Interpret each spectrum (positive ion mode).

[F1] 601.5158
91.0540: 71 C7H7+,
93.0697: 202 C7H9+,
95.0853: 1000 C7H11+,
97.1009: 325 C7H13+,
105.0697: 75 C8H9+,
107.0853: 199 C8H11+,
109.1009: 525 C8H13+,
111.1166: 123 C8H15+,
113.0958: 94 C7H13O+,
119.0852: 76 C9H11+,
121.1009: 394 C9H13+,
123.1165: 239 C9H15+,
133.1008: 95 C10H13+,
135.1165: 337 C10H15+,
137.1320: 174 C10H17+,
139.1114: 65 C9H15O+,
147.1164: 105 C11H15+,
149.1321: 214 C11H17+,
151.1477: 77 C11H19+,
161.1320: 98 C12H17+,
163.1477: 112 C12H19+,
175.1475: 48 C13H19+,
177.1631: 61 C13H21+,
245.2253: 63 C18H29+,
247.2413: 92 C18H31+,
263.2360: 99 C18H31O+,
265.2516: 198 C18H33O+,
601.5169: 926 C39H69O4+ precursor
Annotation: Likely formula C39H70O5 ([M+H-H2O]+, ion C39H69O4+). Retention time: 3323 s.

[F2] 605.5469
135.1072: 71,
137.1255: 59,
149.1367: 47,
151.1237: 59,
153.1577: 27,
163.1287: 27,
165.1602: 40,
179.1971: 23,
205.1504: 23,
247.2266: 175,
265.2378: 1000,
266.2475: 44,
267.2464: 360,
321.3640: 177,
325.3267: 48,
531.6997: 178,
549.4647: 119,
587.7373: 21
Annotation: Best ion formula, uncertain: C39H73O4+. Retention time: 3296 s.

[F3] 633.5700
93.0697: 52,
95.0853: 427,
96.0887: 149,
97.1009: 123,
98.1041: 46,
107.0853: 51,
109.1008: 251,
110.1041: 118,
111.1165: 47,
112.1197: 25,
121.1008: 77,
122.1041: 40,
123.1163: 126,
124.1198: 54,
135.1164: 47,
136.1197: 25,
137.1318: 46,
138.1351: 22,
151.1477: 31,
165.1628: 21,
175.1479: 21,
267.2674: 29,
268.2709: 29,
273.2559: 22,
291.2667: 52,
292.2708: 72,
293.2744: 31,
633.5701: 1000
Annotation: Low-mass fragments fit 151.1477 C11H19+, 137.1318 C10H17+, 135.1164 C10H15+, 123.1163 C9H15+, 121.1008 C9H13+, 111.1165 C8H15+, 109.1008 C8H13+, 107.0853 C8H11+, 97.1009 C7H13+, 95.0853 C7H11+, 93.0697 C7H9+. Formula: undetermined. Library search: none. Retention time: 3285 s.

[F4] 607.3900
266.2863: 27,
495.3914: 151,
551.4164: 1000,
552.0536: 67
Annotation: Best ion formula, uncertain: C38H56O4P+. A better scan would help confirm this. Some main peaks are unassigned, so the spectrum may be mixed. Retention time: 3319 s.

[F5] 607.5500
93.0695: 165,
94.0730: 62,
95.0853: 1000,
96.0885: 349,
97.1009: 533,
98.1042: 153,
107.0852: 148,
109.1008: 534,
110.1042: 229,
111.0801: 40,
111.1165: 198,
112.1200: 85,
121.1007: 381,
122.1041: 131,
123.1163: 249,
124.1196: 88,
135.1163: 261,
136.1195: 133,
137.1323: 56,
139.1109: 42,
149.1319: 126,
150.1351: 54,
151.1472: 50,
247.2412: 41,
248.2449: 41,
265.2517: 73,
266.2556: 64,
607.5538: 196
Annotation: Low-mass fragments fit 151.1472 C11H19+, 149.1319 C11H17+, 137.1323 C10H17+, 135.1163 C10H15+, 123.1163 C9H15+, 121.1007 C9H13+, 111.1165 C8H15+, 109.1008 C8H13+, 107.0852 C8H11+, 97.1009 C7H13+, 95.0853 C7H11+, 93.0695 C7H9+. Formula: undetermined. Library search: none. Retention time: 3259 s.

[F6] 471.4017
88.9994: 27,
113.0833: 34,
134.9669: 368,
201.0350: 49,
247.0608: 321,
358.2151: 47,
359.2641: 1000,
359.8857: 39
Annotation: Best ion formula, uncertain: C28H55O5+. Another ion of the same compound would help confirm this. Some main peaks are unassigned, so the spectrum may be mixed. Retention time: 3262 s.

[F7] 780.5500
95.0853: 26,
146.9814: 1000 C2H5NaO4P+,
184.0728: 138,
193.0367: 67,
339.2887: 21,
439.2212: 21,
575.5015: 385,
597.4838: 699,
721.4748: 126 C39H71NaO8P+ (C3H9N lost),
780.5464: 37 C42H80NNaO8P+ precursor
Annotation: Likely formula C42H80NO8P ([M+Na]+, ion C42H80NNaO8P+). Likely class: Glycerophospholipids. Retention time: 3273 s.

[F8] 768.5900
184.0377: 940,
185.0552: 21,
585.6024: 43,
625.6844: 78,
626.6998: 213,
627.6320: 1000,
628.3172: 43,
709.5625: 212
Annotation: Best ion formula, uncertain: C44H83NO7P+. A better scan would help confirm this. Retention time: 3335 s.

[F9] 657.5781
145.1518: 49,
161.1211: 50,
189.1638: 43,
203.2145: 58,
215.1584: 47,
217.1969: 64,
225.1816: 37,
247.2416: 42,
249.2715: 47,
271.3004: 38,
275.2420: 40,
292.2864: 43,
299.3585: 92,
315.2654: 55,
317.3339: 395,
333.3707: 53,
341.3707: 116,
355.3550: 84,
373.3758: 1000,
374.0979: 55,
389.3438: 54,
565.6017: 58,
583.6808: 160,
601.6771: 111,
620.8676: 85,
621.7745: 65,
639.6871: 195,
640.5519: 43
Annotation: The ion is C43H77O4+. A better scan would help confirm this. Some main peaks are unassigned, so the spectrum may be mixed. Retention time: 3340 s.

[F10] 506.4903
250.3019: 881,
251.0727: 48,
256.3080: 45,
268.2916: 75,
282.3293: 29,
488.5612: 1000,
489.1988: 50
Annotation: The ion is C33H64NO2+. A better scan would help confirm this. Some main peaks are unassigned, so the spectrum may be mixed. Retention time: 3326 s.

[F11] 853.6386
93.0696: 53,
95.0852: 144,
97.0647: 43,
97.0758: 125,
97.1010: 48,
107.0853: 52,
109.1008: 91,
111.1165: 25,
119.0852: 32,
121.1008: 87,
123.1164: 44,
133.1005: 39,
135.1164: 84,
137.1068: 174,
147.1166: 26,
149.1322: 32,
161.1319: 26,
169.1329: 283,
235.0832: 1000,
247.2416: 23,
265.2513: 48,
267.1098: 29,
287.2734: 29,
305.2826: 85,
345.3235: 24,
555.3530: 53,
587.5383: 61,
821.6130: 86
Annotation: Low-mass fragments fit 137.1068 C8H13N2+, 135.1164 C10H15+, 121.1008 C9H13+, 109.1008 C8H13+, 107.0853 C8H11+, 97.0758 C5H9N2+, 95.0852 C7H11+, 93.0696 C7H9+. Formula: undetermined. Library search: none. Retention time: 3311 s.

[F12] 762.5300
184.0726: 1000 C5H15NO4P+,
185.0762: 234,
186.0769: 227,
187.0798: 42
Annotation: Likely formula C40H76NO10P ([M+H]+, ion C40H77NO10P+). Likely class: Glycerophospholipids. Retention time: 3306 s.

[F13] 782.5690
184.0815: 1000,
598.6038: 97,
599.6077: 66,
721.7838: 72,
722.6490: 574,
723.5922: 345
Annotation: Best ion formula, uncertain: C44H81NO8P+. Retention time: 3247 s.

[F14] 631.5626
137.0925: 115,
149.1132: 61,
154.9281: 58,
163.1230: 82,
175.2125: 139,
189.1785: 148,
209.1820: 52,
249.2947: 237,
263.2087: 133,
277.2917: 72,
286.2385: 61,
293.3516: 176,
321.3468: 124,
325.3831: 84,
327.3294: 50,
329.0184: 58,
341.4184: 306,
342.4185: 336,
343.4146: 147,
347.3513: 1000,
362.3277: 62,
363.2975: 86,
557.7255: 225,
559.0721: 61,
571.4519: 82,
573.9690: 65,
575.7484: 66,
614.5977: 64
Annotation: The ion is C41H75O4+. A better scan would help confirm this. Retention time: 3278 s.

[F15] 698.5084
309.2565: 169 C23H33+,
311.2626: 24,
362.3004: 51,
364.2980: 70,
388.2854: 126 C24H38NO3+,
390.2872: 1000,
391.0075: 55,
557.5450: 35,
680.5770: 157
Annotation: Best ion formula, uncertain: C39H73NO7P+. Retention time: 3303 s.

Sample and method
Source: Homo sapiens
Mass spectrometer: LTQ Orbitrap Velos
Preparation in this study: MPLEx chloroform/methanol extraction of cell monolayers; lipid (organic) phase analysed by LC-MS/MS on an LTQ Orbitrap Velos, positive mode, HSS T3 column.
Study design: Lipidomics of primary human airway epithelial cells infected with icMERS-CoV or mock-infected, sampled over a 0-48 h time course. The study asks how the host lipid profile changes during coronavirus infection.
Run details: treatment: icMERS-CoV infection; method: lipidomics LC-MS/MS positive mode, HSS T3 column, LTQ Orbitrap Velos; time: 24 h; material: primary human airway epithelial cells
Study: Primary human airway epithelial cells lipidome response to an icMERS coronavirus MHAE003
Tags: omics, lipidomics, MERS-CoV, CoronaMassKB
